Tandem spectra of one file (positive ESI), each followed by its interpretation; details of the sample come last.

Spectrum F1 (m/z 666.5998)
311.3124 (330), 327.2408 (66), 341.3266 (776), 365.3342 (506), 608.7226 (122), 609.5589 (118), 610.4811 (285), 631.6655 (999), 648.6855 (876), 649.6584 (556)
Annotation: The ion is C41H80NO5+. This scan alone may not settle the call. Much of the strong signal is not assigned to this ion. Elutes at 3842 s.

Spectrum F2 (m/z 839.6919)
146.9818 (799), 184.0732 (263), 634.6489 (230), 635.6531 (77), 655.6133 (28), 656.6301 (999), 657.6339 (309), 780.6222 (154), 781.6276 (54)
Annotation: C47H97N2NaO6P+; most likely C47H97N2O6P as [M+Na]+. No structure assigned. Likely class: Sphingolipids. Elutes at 3853 s.
Peaks: m/z 146.9818 C2H5NaO4P+ | m/z 634.6489 C42H84NO2+ | m/z 656.6301 C42H83NNaO2+ (C5H14NO4P lost) | m/z 780.6222 C44H88NNaO6P+ (C3H9N lost)

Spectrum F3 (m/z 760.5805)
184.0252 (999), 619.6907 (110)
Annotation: Best ion formula, uncertain: C42H83NO8P+. This scan alone may not settle the call. Elutes at 3858 s.

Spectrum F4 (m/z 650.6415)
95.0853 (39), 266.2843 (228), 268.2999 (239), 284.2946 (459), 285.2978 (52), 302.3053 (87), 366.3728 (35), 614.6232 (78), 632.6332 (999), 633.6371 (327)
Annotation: A weak lead: Cer 42:1;O2, C42H83NO3, [M+H]+. Elutes at 3862 s.
Peaks: m/z 266.2843 C18H36N+ | m/z 268.2999 C18H38N+ | m/z 284.2946 C18H38NO+ | m/z 302.3053 C18H40NO2+ | m/z 614.6232 C42H80NO+ (2 H2O lost) | m/z 632.6332 C42H82NO2+ (H2O lost)

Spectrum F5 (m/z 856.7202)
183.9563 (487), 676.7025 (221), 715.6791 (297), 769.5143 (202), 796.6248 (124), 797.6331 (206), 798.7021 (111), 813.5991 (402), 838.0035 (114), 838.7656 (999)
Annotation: Best ion formula, uncertain: C50H98NO9+. This scan alone may not settle the call. Much of the strong signal is not assigned to this ion. Elutes at 3868 s.

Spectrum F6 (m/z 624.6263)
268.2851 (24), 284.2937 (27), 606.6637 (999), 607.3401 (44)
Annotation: The ion is C40H82NO3+. This scan alone may not settle the call. Much of the strong signal is not assigned to this ion. Elutes at 3871 s.

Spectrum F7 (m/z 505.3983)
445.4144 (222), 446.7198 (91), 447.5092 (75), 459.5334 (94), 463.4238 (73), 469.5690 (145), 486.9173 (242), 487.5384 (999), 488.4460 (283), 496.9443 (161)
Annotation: Best ion formula, uncertain: C30H53N2O4+. This scan alone may not settle the call. Elutes at 3879 s.

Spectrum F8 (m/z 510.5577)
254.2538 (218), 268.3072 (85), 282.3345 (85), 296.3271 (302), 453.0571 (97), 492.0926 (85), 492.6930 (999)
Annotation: The ion is C34H72NO+. This scan alone may not settle the call. Elutes at 3880 s.

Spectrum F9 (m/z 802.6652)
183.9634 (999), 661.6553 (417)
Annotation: Best ion formula, uncertain: C46H93NO7P+. Elutes at 3882 s.
Peaks: m/z 183.9634 C2H3NO7P+

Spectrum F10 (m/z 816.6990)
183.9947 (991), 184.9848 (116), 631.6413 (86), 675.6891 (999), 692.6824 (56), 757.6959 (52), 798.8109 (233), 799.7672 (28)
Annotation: Best ion formula, uncertain: C47H96N2O6P+. What was isolated is the M+1 isotope of that ion. Elutes at 3885 s.

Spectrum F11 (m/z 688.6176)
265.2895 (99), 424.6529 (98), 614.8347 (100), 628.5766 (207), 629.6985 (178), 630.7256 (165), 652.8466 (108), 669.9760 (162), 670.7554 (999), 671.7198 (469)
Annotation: Reads as inorganic or metal-containing ion. Elutes at 3887 s.

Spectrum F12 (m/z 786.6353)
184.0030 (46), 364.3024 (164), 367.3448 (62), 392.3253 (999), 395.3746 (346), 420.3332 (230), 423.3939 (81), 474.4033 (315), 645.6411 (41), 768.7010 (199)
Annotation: The ion is C45H89NO7P+. This scan alone may not settle the call. Elutes at 3889 s.

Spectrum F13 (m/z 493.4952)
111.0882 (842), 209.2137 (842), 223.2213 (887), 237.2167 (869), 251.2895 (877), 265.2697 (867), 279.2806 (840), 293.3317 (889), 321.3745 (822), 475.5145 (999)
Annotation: Best ion formula, uncertain: C33H65O2+. This scan alone may not settle the call. Elutes at 3890 s.

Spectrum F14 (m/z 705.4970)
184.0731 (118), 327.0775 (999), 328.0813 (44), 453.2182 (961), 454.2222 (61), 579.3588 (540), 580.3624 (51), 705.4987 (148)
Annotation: Best ion formula, uncertain: C45H70O4P+. Elutes at 3893 s.
Chance of each structure for C45H69O4P [M+H]+: tris(2-nonylphenyl) phosphate, CCCCCCCCCc1ccccc1OP(=O)(Oc1ccccc1CCCCCCCCC)Oc1ccccc1CCCCCCCCC, p=0.09 | tris[2-(7-methyloctyl)phenyl] phosphate, CC(C)CCCCCCc1ccccc1OP(=O)(Oc1ccccc1CCCCCCC(C)C)Oc1ccccc1CCCCCCC(C)C, p=0.07 | tris(4-nonylphenyl) phosphate, CCCCCCCCCc1ccc(OP(=O)(Oc2ccc(CCCCCCCCC)cc2)Oc2ccc(CCCCCCCCC)cc2)cc1, p=0.07 | CCCCCCC(C)(C)c1ccc(OP(=O)(Oc2ccc(C(C)(C)CCCCCC)cc2)Oc2ccc(C(C)(C)CCCCCC)cc2)cc1 (in silico), p=0.04 | something else, p=0.73
Peaks: m/z 327.0775 C18H16O4P+ | m/z 453.2182 C27H34O4P+ | m/z 579.3588 C36H52O4P+ (C9H18 lost) | m/z 705.4987 C45H70O4P+ precursor

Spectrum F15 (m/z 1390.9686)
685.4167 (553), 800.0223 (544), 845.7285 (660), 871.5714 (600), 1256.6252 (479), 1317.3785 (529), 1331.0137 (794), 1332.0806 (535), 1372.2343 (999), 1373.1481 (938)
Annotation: Best ion formula, uncertain: C75H142NO17P2+. Elutes at 3895 s.

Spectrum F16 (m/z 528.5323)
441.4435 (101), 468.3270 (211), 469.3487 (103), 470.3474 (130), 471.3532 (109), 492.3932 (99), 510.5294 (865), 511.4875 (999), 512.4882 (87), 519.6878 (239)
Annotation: Best ion formula, uncertain: C33H70NO3+. This scan alone may not settle the call. Elutes at 3897 s.

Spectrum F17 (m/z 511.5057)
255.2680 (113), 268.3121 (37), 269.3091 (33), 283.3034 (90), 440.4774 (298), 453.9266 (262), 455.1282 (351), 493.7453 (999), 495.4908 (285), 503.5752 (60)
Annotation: The ion is C33H67O3+. This scan alone may not settle the call. Much of the strong signal is not assigned to this ion. Elutes at 3900 s.

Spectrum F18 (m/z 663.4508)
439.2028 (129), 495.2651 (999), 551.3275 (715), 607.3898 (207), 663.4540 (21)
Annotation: Likely Tris(2,4-di-tert-butylphenyl)phosphate, CC(C)(C)c1ccc(OP(=O)(Oc2ccc(C(C)(C)C)cc2C(C)(C)C)Oc2ccc(C(C)(C)C)cc2C(C)(C)C)c(C(C)(C)C)c1 or a close isomer (C42H63O4P, [M+H]+). Elutes at 3900 s.
Chance of each structure for C42H63O4P [M+H]+: Tris(2,4-di-tert-butylphenyl)phosphate, CC(C)(C)c1ccc(OP(=O)(Oc2ccc(C(C)(C)C)cc2C(C)(C)C)Oc2ccc(C(C)(C)C)cc2C(C)(C)C)c(C(C)(C)C)c1, p=0.40 | tris(3,5-ditert-butylphenyl) phosphate, CC(C)(C)c1cc(OP(=O)(Oc2cc(C(C)(C)C)cc(C(C)(C)C)c2)Oc2cc(C(C)(C)C)cc(C(C)(C)C)c2)cc(C(C)(C)C)c1, p=0.04 | something else, p=0.56
Peaks: m/z 439.2028 C26H32O4P+ | m/z 495.2651 C30H40O4P+ (C12H24 lost) | m/z 551.3275 C34H48O4P+ (C8H16 lost) | m/z 607.3898 C38H56O4P+ (C4H8 lost) | m/z 663.4540 C42H64O4P+ precursor

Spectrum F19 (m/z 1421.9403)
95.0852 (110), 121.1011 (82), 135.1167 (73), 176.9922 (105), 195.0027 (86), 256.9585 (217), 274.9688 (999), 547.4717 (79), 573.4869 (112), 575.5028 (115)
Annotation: Low-mass fragments fit 135.1167 C10H15+, 121.1011 C9H13+, 95.0852 C7H11+. Elutes at 3907 s.

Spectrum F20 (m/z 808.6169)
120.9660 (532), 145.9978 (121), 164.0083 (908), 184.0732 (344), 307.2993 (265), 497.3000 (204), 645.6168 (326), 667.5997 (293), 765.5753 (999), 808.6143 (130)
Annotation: Best ion formula, uncertain: C47H87NO7P+. Elutes at 3909 s.

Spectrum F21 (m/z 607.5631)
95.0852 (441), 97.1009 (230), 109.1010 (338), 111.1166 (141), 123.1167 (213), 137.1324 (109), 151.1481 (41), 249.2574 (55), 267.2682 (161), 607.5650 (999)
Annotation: The ion is C39H75O4+. Likely class: Glycerolipids. Elutes at 3912 s.
Peaks: m/z 95.0852 C7H11+ | m/z 97.1009 C7H13+ | m/z 109.1010 C8H13+ | m/z 111.1166 C8H15+ | m/z 123.1167 C9H15+ | m/z 137.1324 C10H17+ | m/z 151.1481 C11H19+ | m/z 249.2574 C18H33+ | m/z 267.2682 C18H35O+ | m/z 607.5650 C39H75O4+ precursor

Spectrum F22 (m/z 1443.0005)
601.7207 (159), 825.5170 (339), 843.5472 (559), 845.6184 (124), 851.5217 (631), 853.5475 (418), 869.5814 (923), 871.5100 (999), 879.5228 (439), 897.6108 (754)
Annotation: Best ion formula, uncertain: C79H146NO17P2+. Much of the strong signal is not assigned to this ion. Elutes at 3913 s.

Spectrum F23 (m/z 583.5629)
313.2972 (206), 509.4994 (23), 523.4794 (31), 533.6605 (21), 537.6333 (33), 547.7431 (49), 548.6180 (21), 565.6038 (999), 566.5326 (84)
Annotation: Best ion formula, uncertain: C37H75O4+. This scan alone may not settle the call. Much of the strong signal is not assigned to this ion. Elutes at 3916 s.

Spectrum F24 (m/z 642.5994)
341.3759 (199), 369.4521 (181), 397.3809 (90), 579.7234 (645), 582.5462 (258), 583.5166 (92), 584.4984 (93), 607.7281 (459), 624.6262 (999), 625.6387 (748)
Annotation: Best ion formula, uncertain: C39H80NO5+. Elutes at 3918 s.

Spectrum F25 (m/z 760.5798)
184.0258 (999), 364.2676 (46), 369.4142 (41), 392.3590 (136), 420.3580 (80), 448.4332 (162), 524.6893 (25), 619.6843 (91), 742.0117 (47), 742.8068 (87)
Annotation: Best ion formula, uncertain: C42H83NO8P+. This scan alone may not settle the call. Elutes at 3921 s.

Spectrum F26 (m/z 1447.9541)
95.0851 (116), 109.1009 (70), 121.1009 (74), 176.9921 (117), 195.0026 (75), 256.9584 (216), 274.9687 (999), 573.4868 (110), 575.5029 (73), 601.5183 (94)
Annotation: Best ion formula, uncertain: C79H142NaO17P2+. Elutes at 3924 s.
Peaks: m/z 95.0851 C7H11+ | m/z 109.1009 C8H13+ | m/z 121.1009 C9H13+ | m/z 176.9921 C3H7NaO5P+ | m/z 195.0026 C3H9NaO6P+ | m/z 256.9584 C3H8NaO8P2+ | m/z 274.9687 C3H10NaO9P2+

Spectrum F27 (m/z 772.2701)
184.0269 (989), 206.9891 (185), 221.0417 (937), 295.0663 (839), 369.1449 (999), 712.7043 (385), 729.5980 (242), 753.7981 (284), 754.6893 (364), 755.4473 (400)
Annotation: Reads as siloxane background ion. This scan alone may not settle the call. Elutes at 3930 s.

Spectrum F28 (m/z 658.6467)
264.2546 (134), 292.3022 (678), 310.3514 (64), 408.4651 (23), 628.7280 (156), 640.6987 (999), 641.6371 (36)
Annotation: The ion is C44H84NO2+. This scan alone may not settle the call. Elutes at 3932 s.

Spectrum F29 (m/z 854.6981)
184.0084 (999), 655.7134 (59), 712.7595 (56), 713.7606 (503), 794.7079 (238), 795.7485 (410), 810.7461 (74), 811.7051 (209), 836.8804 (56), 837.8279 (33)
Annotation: Best ion formula, uncertain: C50H97NO7P+. This scan alone may not settle the call. Elutes at 3934 s.

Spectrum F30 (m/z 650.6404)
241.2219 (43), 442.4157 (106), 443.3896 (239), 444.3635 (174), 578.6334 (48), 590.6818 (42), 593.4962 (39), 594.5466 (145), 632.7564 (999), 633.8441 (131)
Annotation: Best ion formula, uncertain: C42H84NO3+. This scan alone may not settle the call. Elutes at 3937 s.

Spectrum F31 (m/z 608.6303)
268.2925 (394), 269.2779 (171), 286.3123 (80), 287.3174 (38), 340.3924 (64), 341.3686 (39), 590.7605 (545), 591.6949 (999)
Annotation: The ion is C40H82NO2+. This scan alone may not settle the call. Much of the strong signal is not assigned to this ion. Elutes at 3938 s.

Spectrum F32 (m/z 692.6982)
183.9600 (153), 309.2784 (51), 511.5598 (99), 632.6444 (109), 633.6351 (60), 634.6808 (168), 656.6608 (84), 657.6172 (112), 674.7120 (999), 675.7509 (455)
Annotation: Reads as inorganic or metal-containing ion. Elutes at 3940 s.

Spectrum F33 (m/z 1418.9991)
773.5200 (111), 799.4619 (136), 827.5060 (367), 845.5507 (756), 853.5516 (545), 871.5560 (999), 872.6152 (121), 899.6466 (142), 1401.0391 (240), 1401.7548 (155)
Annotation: Best ion formula, uncertain: C77H146NO17P2+. Much of the strong signal is not assigned to this ion. Elutes at 3943 s.

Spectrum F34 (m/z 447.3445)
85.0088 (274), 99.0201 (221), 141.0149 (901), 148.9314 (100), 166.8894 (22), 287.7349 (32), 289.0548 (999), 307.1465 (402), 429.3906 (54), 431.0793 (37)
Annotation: Best ion formula, uncertain: C28H47O4+. This scan alone may not settle the call. Much of the strong signal is not assigned to this ion. Elutes at 3944 s.

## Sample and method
Sample origin: Homo sapiens
MS platform: LTQ Orbitrap Velos
Preparation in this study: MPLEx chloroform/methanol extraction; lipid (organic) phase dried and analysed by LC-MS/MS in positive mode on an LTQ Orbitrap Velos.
Run details: method: lipidomics, positive mode; time: 7 hours; material: Calu-3 2B4 cells; treatment: icMERS-CoV infection
Data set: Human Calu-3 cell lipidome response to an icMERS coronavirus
